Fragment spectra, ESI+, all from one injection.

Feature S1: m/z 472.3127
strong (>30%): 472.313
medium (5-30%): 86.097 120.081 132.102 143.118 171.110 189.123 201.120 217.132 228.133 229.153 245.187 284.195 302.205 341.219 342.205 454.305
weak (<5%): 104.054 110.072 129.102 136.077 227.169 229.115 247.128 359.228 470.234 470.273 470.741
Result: Tentative composition C22H42N5O6+. The call may need more than this one scan. Confidence 0.52. Retention 3.4 min.
Annotated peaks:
- 472.313: C22H42N5O6+ (precursor)
- 454.305: C22H40N5O5+ (loss of H2O)
- 359.228: C16H31N4O5+ (loss of C6H11NO)
- 341.219: C16H29N4O4+ (loss of C6H13NO2)
- 302.205: C14H28N3O4+ (loss of C8H14N2O2)
- 284.195: C14H26N3O3+ (loss of C8H16N2O3)
- 247.128: C10H19N2O5+
- 245.187: C12H25N2O3+
- 229.153: C11H21N2O3+
- 229.115: C5H17N4O6+
- 228.133: C10H18N3O3+
- 217.132: C13H17N2O+
- 189.123: C8H17N2O3+
- 143.118: C7H15N2O+
- 132.102: C6H14NO2+
- 129.102: C6H13N2O+
- 120.081: C8H10N+
- 86.097: C5H12N+

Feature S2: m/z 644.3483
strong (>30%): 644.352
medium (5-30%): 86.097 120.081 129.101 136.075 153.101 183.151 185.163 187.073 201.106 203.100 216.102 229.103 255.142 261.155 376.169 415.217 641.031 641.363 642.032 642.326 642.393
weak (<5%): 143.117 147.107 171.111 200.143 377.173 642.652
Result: Small ions: 120.081 C8H10N+, 86.097 C5H12N+. Commonly read as 120.081 (phenylalanine immonium), 86.097 (leucine or isoleucine immonium), though other structures fit. Formula: undetermined. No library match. Retention 3.3 min.

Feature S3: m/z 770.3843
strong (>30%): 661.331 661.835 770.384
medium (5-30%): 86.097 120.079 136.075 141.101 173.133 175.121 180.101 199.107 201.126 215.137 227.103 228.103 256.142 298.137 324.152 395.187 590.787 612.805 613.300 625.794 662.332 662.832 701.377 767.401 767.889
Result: Small ions: 173.133 C13H17+, 86.097 C5H12N+. Formula: undetermined. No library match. Retention 3.3 min.

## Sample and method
Organism or sample type: Mus musculus
Mass spectrometer: maXis
Preparation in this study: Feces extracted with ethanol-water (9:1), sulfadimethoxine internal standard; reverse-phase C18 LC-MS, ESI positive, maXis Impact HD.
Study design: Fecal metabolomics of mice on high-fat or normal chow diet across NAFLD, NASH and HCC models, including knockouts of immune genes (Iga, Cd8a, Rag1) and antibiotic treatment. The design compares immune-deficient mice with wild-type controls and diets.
Sample metadata: time: 11 months; genotype: wild type; strain: C57Bl/6; material: feces; health: NASH, obesity, HCC; treatment: high-fat diet; extract: ethanol-water (9:1); method: reverse phase C18, ESI positive, maXis Impact HD; antibiotics: none
Title: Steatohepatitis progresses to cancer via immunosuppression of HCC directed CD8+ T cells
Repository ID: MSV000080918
